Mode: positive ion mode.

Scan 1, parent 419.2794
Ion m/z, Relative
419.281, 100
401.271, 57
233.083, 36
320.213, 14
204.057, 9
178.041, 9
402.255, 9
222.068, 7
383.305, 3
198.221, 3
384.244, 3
Losses from the precursor: NH3 to 402.255, H2O to 401.271. Ranked ion formulas (unconfirmed): C25H40ClN2O+ 0.45. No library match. It comes off at 24.5 min.

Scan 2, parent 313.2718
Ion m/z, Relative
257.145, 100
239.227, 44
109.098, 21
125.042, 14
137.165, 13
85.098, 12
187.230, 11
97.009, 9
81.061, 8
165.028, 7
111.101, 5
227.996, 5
Ion formula probably C19H37O3+. This scan alone may not settle the call. It comes off at 24.6 min.

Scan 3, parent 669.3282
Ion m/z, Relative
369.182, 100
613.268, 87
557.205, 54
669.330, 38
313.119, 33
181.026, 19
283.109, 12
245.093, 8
Losses from the precursor: C4H8 to 613.268. Ranked ion formulas (unconfirmed): C41H46N2NaO5+ 0.17. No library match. It comes off at 24.7 min.

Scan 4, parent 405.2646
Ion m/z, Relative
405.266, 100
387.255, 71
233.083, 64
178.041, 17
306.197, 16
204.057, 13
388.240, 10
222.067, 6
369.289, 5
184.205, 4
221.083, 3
Ion formula probably C24H38ClN2O+. Confidence 0.59. It comes off at 24.7 min.
Annotated peaks: 405.266: C24H38ClN2O+ precursor | 388.240: C24H35ClNO+ (loss of NH3) | 387.255: C24H36ClN2+ (loss of H2O) | 369.289: C24H37N2O+ (loss of HCl) | 306.197: C19H29ClN+ (loss of C5H9NO) | 233.083: C13H14ClN2+ | 222.067: C12H13ClNO+ | 221.083: C12H14ClN2+ | 204.057: C12H11ClN+ | 184.205: C12H26N+ | 178.041: C10H9ClN+

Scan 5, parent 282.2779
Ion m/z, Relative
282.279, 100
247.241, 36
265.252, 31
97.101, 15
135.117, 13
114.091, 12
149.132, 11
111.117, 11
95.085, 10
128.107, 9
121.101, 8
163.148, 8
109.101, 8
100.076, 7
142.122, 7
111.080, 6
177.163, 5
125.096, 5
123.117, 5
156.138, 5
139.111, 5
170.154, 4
A weak lead: FA 18:1 amide, C18H35NO, [M+H]+. Confidence 0.50. It comes off at 24.8 min.
Annotated peaks: 282.279: C18H36NO+ precursor | 265.252: C18H33O+ (loss of NH3) | 247.241: C18H31+ (loss of H2O + NH3) | 170.154: C10H20NO+ | 156.138: C9H18NO+ | 149.132: C11H17+ | 142.122: C8H16NO+ | 139.111: C9H15O+ | 135.117: C10H15+ | 128.107: C7H14NO+ | 125.096: C8H13O+ | 123.117: C9H15+ | 121.101: C9H13+ | 114.091: C6H12NO+ | 111.117: C8H15+ | 111.080: C7H11O+ | 109.101: C8H13+ | 100.076: C5H10NO+ | 97.101: C7H13+ | 95.085: C7H11+

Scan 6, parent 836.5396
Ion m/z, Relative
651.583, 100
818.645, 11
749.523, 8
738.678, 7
Lipid PS 40:6 (C46H78NO10P, [M+H]+); chains and positions are not fixed. This scan alone may not settle the call. Confidence 0.91. It comes off at 24.8 min.

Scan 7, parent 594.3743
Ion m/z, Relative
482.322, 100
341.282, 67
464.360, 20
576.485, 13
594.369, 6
Ranked ion formulas (unconfirmed): C29H57NO9P+ 0.65; C34H53NNaO6+ 0.10. If right, neutral C29H56NO9P, [M+H]+. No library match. It comes off at 24.9 min.

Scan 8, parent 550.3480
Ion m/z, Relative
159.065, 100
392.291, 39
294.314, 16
[M+H]+ of C27H52NO8P; a weak lead is CCCCCCCCCCCCC=COCC(COP(=O)(O)OCCNC(=O)CCCCC)OC(C)=O or something close to it. Confidence 0.51. It comes off at 24.9 min.
Annotated peaks: 392.291: C20H43NO4P+ | 294.314: C20H40N+ | 159.065: C7H11O4+

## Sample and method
Source: Mus musculus
Mass spectrometer: LTQ Orbitrap Velos
Preparation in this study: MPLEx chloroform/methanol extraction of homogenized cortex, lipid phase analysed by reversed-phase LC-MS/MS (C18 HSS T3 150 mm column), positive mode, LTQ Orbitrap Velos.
This injection: material: brain cortex; method: LC-MS/MS lipidomics, positive mode, C18 150 mm; treatment: West Nile virus E218A mutant; time: 4 days; extract: MPLEx chloroform/methanol, lipid phase; strain: C57BL/6J
Title: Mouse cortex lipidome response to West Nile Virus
Tags: omics, lipidomics, WNV
MassIVE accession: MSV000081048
